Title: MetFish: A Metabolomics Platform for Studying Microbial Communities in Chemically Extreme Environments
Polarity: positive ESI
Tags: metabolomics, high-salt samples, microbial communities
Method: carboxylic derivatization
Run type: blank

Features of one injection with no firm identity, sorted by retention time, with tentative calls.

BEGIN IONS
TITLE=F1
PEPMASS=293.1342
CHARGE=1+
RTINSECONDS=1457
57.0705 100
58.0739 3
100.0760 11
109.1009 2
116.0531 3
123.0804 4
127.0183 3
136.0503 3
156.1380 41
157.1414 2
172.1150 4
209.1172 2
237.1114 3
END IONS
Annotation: Low-mass fragments fit 100.0760 C5H10NO+.

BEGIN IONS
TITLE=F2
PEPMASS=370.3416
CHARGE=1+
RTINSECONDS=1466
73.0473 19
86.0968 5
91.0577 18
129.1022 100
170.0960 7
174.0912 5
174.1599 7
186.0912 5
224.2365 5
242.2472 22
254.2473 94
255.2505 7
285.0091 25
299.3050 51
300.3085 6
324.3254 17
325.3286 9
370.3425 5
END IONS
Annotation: Low-mass fragments fit 174.1599 C8H20N3O+, 170.0960 C12H12N+, 129.1022 C6H13N2O+. Candidate ion formulas, none certain: C21H44N3O2+ 0.35.

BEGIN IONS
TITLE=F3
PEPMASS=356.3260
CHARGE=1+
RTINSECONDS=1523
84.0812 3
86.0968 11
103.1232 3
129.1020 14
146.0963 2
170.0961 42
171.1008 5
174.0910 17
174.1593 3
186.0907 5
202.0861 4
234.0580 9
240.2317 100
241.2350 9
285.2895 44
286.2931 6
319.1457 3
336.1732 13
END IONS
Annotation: Best ion formula, uncertain: C20H42N3O2+. (p = 0.52).
Fragment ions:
- m/z 86.0968 C5H12N+
- m/z 129.1020 C6H13N2O+
- m/z 240.2317 C15H30NO+
- m/z 285.2895 C17H37N2O+

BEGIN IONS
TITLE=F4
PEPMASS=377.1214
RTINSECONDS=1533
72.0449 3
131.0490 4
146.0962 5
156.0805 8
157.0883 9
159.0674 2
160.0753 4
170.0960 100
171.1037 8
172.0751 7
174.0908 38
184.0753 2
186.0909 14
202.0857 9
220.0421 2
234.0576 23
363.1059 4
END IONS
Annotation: Low-mass fragments fit 170.0960 C12H12N+, 156.0805 C11H10N+.

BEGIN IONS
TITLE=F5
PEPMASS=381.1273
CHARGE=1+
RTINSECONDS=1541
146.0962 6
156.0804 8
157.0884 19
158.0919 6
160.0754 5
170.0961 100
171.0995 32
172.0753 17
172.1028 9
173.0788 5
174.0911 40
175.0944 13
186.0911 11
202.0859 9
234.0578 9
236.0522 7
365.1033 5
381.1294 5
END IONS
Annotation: Low-mass fragments fit 170.0961 C12H12N+, 156.0804 C11H10N+, 146.0962 C10H12N+.

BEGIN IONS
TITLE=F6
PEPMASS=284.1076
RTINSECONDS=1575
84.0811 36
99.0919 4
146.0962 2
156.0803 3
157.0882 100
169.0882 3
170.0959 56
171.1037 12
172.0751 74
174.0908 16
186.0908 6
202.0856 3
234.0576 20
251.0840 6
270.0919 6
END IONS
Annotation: Low-mass fragments fit 84.0811 C5H10N+. Possible markers: 84.0811 (lysine or pipecolate immonium).

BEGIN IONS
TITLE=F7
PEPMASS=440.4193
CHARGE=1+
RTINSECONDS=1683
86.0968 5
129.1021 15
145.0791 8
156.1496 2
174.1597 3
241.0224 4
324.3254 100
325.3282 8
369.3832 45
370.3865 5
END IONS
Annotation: Candidate ion formulas, none certain: C26H54N3O2+ 0.80. The first would be C26H53N3O2 as [M+H]+. Assuming C26H54N3O2+: fragment formulas: 369.3832 C23H49N2O+, 324.3254 C21H42NO+, 129.1021 C6H13N2O+, 86.0968 C5H12N+.

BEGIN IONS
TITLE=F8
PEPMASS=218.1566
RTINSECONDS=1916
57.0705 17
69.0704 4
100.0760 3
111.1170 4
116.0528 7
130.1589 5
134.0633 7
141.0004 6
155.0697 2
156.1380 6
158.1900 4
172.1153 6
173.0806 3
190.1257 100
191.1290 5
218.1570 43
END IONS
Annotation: [M+H]+ of C11H23NOS; best candidate, uncertain: O-ethyl N,N-dibutylcarbamothioate, CCCCN(CCCC)C(=S)OCC. Class: Organonitrogen compounds. (p = 0.59).
Possible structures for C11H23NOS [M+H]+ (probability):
- 0.59 O-ethyl N,N-dibutylcarbamothioate, CCCCN(CCCC)C(=S)OCC
- 0.09 Butylate, CCSC(=O)N(CC(C)C)CC(C)C
- 0.04 O-ethyl N,N-bis(2-methylpropyl)carbamothioate, CCOC(=S)N(CC(C)C)CC(C)C
- 0.04 S-ethyl N,N-dibutylcarbamothioate, CCCCN(CCCC)C(=O)SCC
- 0.24 something else
Fragment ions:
- m/z 57.0705 C4H9+
- m/z 116.0528 C5H10NS+
- m/z 130.1589 C8H20N+
- m/z 134.0633 C5H12NOS+
- m/z 156.1380 C9H18NO+
- m/z 158.1900 C10H24N+
- m/z 172.1153 C9H18NS+
- m/z 190.1257 C9H20NOS+
- m/z 218.1570 C11H24NOS+ precursor

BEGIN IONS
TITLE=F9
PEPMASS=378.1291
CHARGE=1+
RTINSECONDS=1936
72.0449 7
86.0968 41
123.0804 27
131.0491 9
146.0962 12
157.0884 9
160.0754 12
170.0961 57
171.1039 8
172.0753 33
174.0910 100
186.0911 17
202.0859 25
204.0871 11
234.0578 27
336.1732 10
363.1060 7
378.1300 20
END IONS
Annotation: Candidate ion formulas, none certain: C18H24N3O2S2+ 0.68. The first would be C18H23N3O2S2 as [M+H]+. Assuming C18H24N3O2S2+: fragments: 234.0578 C12H12NO2S+, 204.0871 C9H18NS2+, 202.0859 C12H12NO2+, 186.0911 C12H12NO+, 174.0910 C11H12NO+, 172.0753 C11H10NO+, 170.0961 C12H12N+, 160.0754 C10H10NO+, 146.0962 C10H12N+, 131.0491 C9H7O+, 123.0804 C8H11O+, 86.0968 C5H12N+, 72.0449 C3H6NO+.

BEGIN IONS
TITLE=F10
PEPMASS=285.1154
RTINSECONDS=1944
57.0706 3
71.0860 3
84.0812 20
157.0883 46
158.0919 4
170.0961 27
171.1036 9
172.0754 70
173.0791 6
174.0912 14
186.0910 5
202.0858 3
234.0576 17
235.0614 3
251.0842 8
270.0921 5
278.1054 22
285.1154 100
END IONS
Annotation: Likely calcium adduct ion: CaC13H24NOCl+. (p = 0.50)

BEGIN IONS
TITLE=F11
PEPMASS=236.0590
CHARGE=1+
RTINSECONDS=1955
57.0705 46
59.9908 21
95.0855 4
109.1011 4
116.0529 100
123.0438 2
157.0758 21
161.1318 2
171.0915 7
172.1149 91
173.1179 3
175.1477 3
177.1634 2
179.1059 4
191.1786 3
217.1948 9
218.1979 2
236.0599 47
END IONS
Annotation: Low-mass fragments fit 171.0915 C11H11N2+, 157.0758 C10H9N2+.

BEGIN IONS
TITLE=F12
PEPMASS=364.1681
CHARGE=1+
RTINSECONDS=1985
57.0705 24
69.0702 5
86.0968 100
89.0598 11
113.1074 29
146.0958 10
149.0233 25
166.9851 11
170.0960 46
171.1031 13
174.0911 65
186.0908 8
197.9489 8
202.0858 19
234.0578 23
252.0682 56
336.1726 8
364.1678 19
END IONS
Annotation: Tentatively CN(C)c1cccc2c(S(=O)(=O)NCCCCCC(N)=O)cccc12 or a related isomer (C18H25N3O3S, [M+H]+). Class: Naphthalenes. (p = 0.51).
Fragment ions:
- m/z 57.0705 C4H9+
- m/z 69.0702 C5H9+
- m/z 86.0968 C5H12N+
- m/z 113.1074 C6H13N2+
- m/z 146.0958 C10H12N+
- m/z 149.0233 C8H5O3+
- m/z 170.0960 C12H12N+
- m/z 171.1031 C12H13N+•
- m/z 174.0911 C11H12NO+
- m/z 186.0908 C12H12NO+
- m/z 202.0858 C12H12NO2+
- m/z 234.0578 C12H12NO2S+
- m/z 252.0682 C12H14NO3S+
- m/z 336.1726 C17H26N3O2S+
- m/z 364.1678 C18H26N3O3S+ precursor

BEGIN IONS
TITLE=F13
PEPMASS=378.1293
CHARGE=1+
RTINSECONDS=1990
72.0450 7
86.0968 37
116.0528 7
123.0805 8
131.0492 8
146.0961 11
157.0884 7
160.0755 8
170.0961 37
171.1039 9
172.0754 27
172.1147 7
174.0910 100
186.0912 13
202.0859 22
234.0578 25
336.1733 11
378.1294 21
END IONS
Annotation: Likely calcium adduct ion: CaC14H25N3O5Na+. (p = 0.57)

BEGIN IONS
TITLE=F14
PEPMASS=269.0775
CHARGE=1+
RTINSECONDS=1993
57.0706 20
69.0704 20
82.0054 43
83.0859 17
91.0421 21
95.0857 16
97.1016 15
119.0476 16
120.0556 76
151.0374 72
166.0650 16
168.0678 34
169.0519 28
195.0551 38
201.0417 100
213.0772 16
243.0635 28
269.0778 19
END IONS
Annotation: Likely calcium adduct ion: CaC8H18N2O4Na+. (p = 0.54)

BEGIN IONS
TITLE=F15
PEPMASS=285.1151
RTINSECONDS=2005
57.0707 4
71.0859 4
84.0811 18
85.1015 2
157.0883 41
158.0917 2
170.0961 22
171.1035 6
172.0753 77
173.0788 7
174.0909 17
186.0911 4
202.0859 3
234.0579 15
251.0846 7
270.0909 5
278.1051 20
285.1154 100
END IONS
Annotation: Low-mass fragments fit 170.0961 C12H12N+, 84.0811 C5H10N+, 71.0859 C5H11+. Possible markers: 84.0811 (lysine or pipecolate immonium). Candidate ion formulas, none certain: C17H18ClN2+ 0.26.

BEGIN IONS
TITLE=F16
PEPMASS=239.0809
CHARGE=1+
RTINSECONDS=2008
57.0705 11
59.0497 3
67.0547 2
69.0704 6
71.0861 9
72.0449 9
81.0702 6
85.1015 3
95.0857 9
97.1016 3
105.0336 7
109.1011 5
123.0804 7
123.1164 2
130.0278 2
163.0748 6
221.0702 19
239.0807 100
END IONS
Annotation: Precursor loses H2O to 221.0702. Low-mass fragments fit 123.1164 C9H15+, 123.0804 C8H11O+, 85.1015 C6H13+, 81.0702 C6H9+, 72.0449 C3H6NO+, 71.0861 C5H11+, 69.0704 C5H9+, 67.0547 C5H7+, 59.0497 C3H7O+.

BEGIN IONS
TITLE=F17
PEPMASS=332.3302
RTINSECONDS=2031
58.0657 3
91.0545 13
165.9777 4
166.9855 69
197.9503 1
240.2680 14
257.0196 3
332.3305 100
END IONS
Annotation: The ion is C23H42N+.

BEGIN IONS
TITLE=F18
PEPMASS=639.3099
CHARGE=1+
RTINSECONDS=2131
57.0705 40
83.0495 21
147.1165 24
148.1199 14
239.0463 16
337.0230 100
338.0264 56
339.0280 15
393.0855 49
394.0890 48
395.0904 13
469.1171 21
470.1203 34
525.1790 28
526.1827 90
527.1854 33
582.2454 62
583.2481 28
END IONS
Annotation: Best ion formula, uncertain: C33H51O8P2+. What was isolated is the M+2 isotope of that ion. (p = 0.60)

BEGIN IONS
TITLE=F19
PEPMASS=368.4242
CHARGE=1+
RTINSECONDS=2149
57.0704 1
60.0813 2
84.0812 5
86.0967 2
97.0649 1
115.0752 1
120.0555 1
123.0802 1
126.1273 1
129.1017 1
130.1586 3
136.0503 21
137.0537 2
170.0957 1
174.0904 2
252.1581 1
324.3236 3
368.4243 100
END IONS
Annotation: Low-mass fragments fit 130.1586 C8H20N+, 86.0967 C5H12N+, 84.0812 C5H10N+, 60.0813 C3H10N+. Possible markers: 84.0812 (lysine or pipecolate immonium).

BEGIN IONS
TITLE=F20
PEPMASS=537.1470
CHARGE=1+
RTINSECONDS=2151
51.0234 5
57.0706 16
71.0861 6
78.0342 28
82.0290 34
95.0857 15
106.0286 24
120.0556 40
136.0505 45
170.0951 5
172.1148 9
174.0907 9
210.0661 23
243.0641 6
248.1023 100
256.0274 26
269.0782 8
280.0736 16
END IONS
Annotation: Low-mass fragments fit 120.0556 C6H6N3+, 95.0857 C7H11+, 82.0290 C4H4NO+, 78.0342 C5H4N+, 71.0861 C5H11+.

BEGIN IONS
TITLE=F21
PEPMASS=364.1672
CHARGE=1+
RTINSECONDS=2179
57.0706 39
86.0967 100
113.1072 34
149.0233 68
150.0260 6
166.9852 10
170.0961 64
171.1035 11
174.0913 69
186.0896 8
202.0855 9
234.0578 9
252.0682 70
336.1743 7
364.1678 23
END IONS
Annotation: Candidate ion formulas, none certain: C18H26N3O3S+ 0.72; C12H27N3NaO8+ 0.17. The first would be C18H25N3O3S as [M+H]+. Assuming C18H26N3O3S+: main product ions: 336.1743 C17H26N3O2S+, 252.0682 C12H14NO3S+, 234.0578 C12H12NO2S+, 202.0855 C12H12NO2+, 174.0913 C11H12NO+, 170.0961 C12H12N+, 149.0233 C8H5O3+, 113.1072 C6H13N2+, 86.0967 C5H12N+, 57.0706 C4H9+.

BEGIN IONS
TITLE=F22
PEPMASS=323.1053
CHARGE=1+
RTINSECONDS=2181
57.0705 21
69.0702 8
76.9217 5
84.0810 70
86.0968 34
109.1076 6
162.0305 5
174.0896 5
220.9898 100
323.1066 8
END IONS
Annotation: Best ion formula, uncertain: C15H19N2O4S+. (p = 0.71).
Fragment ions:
- m/z 57.0705 C4H9+
- m/z 69.0702 C5H9+
- m/z 84.0810 C5H10N+
- m/z 86.0968 C5H12N+
- m/z 323.1066 C15H19N2O4S+ precursor

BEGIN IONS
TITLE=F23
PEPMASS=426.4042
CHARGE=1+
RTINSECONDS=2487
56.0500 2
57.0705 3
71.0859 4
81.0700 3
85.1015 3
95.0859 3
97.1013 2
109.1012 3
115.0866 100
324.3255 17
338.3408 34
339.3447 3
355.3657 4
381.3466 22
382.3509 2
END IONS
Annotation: Precursor loses C2H7N to 381.3466. Candidate ion formulas, none certain: C25H52N3O2+ 0.51. The first would be C25H51N3O2 as [M+H]+. Assuming C25H52N3O2+: assigned ions: 381.3466 C23H45N2O2+, 338.3408 C22H44NO+, 324.3255 C21H42NO+, 115.0866 C5H11N2O+, 71.0859 C5H11+.

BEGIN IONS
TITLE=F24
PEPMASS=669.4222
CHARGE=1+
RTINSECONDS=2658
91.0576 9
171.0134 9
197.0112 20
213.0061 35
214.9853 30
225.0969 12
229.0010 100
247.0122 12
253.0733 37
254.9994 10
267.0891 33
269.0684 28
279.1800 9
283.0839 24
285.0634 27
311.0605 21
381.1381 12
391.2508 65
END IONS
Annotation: Candidate ion formulas, none certain: C33H65O11S+ 0.19.
